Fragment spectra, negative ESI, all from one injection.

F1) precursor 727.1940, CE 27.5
727.1909	16	precursor
709.1835	13	C28H37O21- (H2O lost)
623.1464	7	C24H31O19-
405.1043	7	C16H21O12-
387.0934	17	C16H19O11-
345.0828	10	C14H17O10-
321.0822	5
303.0721	16	C12H15O9-
217.0353	20	C8H9O7-
199.0248	39	C8H7O6-
175.0248	58	C6H7O6-
169.0507	4	C8H9O4-
157.0143	10	C6H5O5-
155.0348	4
145.0507	9	C6H9O4-
139.0036	13
137.0241	4	C7H5O3-
127.0402	19	C6H7O3-
115.0038	12	C4H3O4-
113.0245	19	C5H5O3-
111.0088	8	C5H3O3-
109.0295	8	C6H5O2-
103.0402	10	C4H7O3-
99.0452	5	C5H7O2-
97.0295	26	C5H5O2-
95.0139	20	C5H3O2-
93.0346	6	C6H5O-
87.0088	100	C3H3O3-
85.0295	56	C4H5O2-
83.0138	4
81.0346	5	C5H5O-
73.0295	17	C3H5O2-
71.0138	19	C3H3O2-
69.0347	9	C4H5O-
59.0138	37	C2H3O2-
57.0346	5	C3H5O-
C28H39O22-; most likely C28H40O22 as [M-H]-. No structure assigned. (p = 0.75).

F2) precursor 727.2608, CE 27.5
524.1996	4
523.1971	20	C29H31O9-
401.1604	4	C22H25O7-
122.0328	4
121.0296	100	C7H5O2-
Tentative composition C37H43O15-. (p = 0.74).

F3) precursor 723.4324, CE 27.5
723.4326	66	precursor
463.2179	5
278.2203	5
277.2172	51	C18H29O2-
253.0926	6
227.1287	6	C12H19O4-
184.1423	7
183.1390	100	C11H19O2-
165.1284	7	C11H17O-
101.0246	4	C4H5O3-
71.0138	4	C3H3O2-
59.0137	7	C2H3O2-
Tentative composition C39H63O12-. (p = 0.50).

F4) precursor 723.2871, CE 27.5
537.3284	12
518.2469	16
517.2441	100	C28H37O9-
475.2331	10
458.2263	3
457.2229	21	C26H33O7-
313.1804	11
295.1694	3
185.0094	6	C7H5O6-
161.0454	7	C6H9O5-
113.0246	18	C5H5O3-
101.0245	15	C4H5O3-
99.0087	6	C4H3O3-
95.0139	4	C5H3O2-
89.0244	5	C3H5O3-
85.0295	14	C4H5O2-
83.0137	4
73.0295	11	C3H5O2-
71.0138	23	C3H3O2-
69.0345	12	C4H5O-
59.0138	35	C2H3O2-
C35H47O16-; most likely C35H48O16 as [M-H]-. No structure assigned. (p = 0.79).

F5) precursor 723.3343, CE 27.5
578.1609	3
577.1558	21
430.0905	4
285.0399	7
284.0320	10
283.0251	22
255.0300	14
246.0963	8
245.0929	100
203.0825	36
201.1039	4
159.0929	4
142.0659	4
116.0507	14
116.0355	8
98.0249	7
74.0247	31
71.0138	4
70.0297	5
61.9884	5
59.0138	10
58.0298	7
Small ions: 116.0507 C8H6N-, 116.0355 C4H6NO3-, 98.0249 C4H4NO2-, 74.0247 C2H4NO2-, 70.0297 C3H4NO-, 59.0138 C2H3O2-, 58.0298 C2H4NO-.

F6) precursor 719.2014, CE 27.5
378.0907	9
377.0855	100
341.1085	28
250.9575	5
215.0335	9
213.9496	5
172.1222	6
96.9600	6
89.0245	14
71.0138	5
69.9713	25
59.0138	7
Small ions: 89.0245 C3H5O3-, 71.0138 C3H3O2-, 59.0138 C2H3O2-.

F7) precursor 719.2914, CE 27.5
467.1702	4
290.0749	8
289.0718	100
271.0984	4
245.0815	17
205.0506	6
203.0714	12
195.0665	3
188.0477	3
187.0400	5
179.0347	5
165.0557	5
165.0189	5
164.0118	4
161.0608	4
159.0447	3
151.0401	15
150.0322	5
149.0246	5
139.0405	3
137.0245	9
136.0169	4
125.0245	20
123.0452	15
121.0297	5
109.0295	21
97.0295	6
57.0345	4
Small ions: 125.0245 C6H5O3-, 123.0452 C7H7O2-, 109.0295 C6H5O2-, 97.0295 C5H5O2-.

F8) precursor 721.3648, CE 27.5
415.1459	33	C15H27O13-
398.1393	9
397.1349	100	C15H25O12-
287.0766	4
264.2049	5
263.2014	68
235.0817	11
179.0559	5	C6H11O6-
161.0454	5	C6H9O5-
143.0346	4
125.0244	11	C6H5O3-
119.0350	6	C4H7O4-
113.0245	13	C5H5O3-
101.0245	23	C4H5O3-
97.0295	7	C5H5O2-
89.0245	23	C3H5O3-
87.0089	4	C3H3O3-
85.0295	6	C4H5O2-
73.0294	5	C3H5O2-
72.9929	3
71.0139	26	C3H3O2-
61.9883	9
59.0138	39	C2H3O2-
Tentative composition C34H57O16-. (p = 0.59).

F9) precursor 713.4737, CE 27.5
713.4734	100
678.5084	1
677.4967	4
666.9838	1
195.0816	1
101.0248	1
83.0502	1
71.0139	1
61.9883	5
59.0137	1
Precursor loses HCl to 677.4967. Small ions: 101.0248 C4H5O3-, 83.0502 C5H7O-, 71.0139 C3H3O2-, 59.0137 C2H3O2-.

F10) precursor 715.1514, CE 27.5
464.0901	13
463.0881	100	C21H19O12-
301.0344	30
300.0273	77	C15H8O7-•
272.0283	4
271.0246	40
255.0301	18
243.0297	7	C13H7O5-
208.0695	3
207.0663	47	C11H11O4-
178.9993	5
166.0598	4
165.0556	72	C9H9O3-
151.0038	8
147.0452	87	C9H7O2-
119.0504	5	C8H7O-
72.9933	4	C2HO3-
61.9882	3
59.0138	32	C2H3O2-
C33H31O18-; most likely C33H32O18 as [M-H]-. No structure assigned. Class: Flavonoids. (p = 0.80).

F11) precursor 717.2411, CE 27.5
717.2419	14	precursor
555.1871	4	C29H31O11-
75.0087	100	C2H3O3-
72.9931	8	C2HO3-
Tentative composition C35H41O16-. (p = 0.51).

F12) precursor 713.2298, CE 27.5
713.2286	8	precursor
595.2003	3
433.1499	25
224.0647	5
223.0610	100	C11H11O5-
208.0376	37	C10H8O5-•
193.0141	12	C9H5O5-
179.0714	7	C10H11O3-
164.0479	16	C9H8O3-•
163.0401	5	C9H7O3-
152.0115	7
149.0244	14	C8H5O3-
61.9883	3
Tentative composition C32H41O18-. (p = 0.84).

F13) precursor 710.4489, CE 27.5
280.2367	5
279.2329	6	C18H31O2-
61.9883	100
Tentative composition C38H64NO11-. (p = 0.52).

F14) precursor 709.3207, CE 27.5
563.1378	4
445.2060	4
295.0966	6	C12H20ClO6-
283.0238	3
253.0927	8
235.0827	5	C9H15O7-
227.1290	28	C12H19O4-
210.1218	5
209.1182	100	C12H17O3-
113.0245	5	C5H5O3-
101.0246	4	C4H5O3-
89.0245	4
87.0088	5	C3H3O3-
85.0295	3
72.9931	5	C2HO3-
71.0138	9	C3H3O2-
61.9883	28
59.0138	19	C2H3O2-
Tentative composition C33H54ClO14-. (p = 0.68).

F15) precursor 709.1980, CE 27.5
709.1984	43	precursor
564.1431	15
563.1403	97	C26H27O14-
431.0973	5
430.0898	22
321.1553	6	C14H25O8-
286.0433	4
285.0400	32
284.0318	43
283.0247	100
256.0333	5
255.0297	60
227.0347	12	C13H7O4-
183.0447	4
96.9602	8
59.0136	4
[M-H]- of C32H38O18; a weak lead is CC1OC(Oc2cc(O)c3c(=O)c(OC4OC(C)C(O)C(O)C4OC4OCC(O)C(O)C4O)c(-c4ccc(O)cc4)oc3c2)C(O)C(O)C1O or something close to it. Class: Flavonoids. (p = 0.52).
Structure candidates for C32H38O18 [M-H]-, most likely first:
21% CC1OC(Oc2cc(O)c3c(=O)c(OC4OC(C)C(O)C(O)C4OC4OCC(O)C(O)C4O)c(-c4ccc(O)cc4)oc3c2)C(O)C(O)C1O
14% CC1OC(Oc2cc(O)c3c(=O)c(OC4OC(CO)C(O)C4OC4OC(C)C(O)C(O)C4O)c(-c4ccc(O)cc4)oc3c2)C(O)C(O)C1O
8% hermannioside B, CC1OC(Oc2cc(O)c3c(=O)c(OC4OCC(O)C(O)C4OC4OC(C)C(O)C(O)C4O)c(-c4ccc(O)cc4)oc3c2)C(O)C(O)C1O
57% none of these

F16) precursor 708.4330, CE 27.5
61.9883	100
Tentative composition C38H62NO11-. (p = 0.62).

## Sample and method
Study organism: Euonymus alatus
Acquired on: Q Exactive
Project: Reference metabolome of Euonymus alatus, several tissues, redundant spectra removed
